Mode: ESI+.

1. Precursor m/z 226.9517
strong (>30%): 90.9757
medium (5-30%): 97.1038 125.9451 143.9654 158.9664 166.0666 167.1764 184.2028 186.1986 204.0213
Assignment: Likely salt cluster ion: C3H3O6Na4+. This scan alone may not settle the call. Confidence 0.95. Elutes at 10.0 min.

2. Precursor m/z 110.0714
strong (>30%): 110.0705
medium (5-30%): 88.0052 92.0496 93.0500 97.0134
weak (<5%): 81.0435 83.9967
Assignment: Tentative composition C5H8N3+. This scan alone may not settle the call. Elutes at 10.0 min.

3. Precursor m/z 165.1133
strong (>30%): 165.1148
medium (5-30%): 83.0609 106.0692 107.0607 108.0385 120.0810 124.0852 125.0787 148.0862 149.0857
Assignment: Losses from the precursor: NH3 to 148.0862. By mass alone: 120.0810 C8H10N+, 83.0609 C4H7N2+. Possible markers: 120.0810 (phenylalanine immonium). No confident formula. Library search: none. Elutes at 10.0 min.

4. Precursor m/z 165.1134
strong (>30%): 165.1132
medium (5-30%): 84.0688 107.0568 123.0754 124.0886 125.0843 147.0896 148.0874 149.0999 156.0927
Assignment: Tentative composition C8H13N4+. This scan alone may not settle the call. Elutes at 10.0 min.

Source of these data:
Source given for the study: Homo sapiens
Instrument: maXis
Run details: method: C18 reverse phase, positive ESI, maXis Impact HD; setting: aerobic; medium: brain heart infusion broth; material: culture supernatant; strain: Streptococcus gallolyticus TX20005; extract: SPE, 100% methanol elution
Dataset: HMP cultures full set
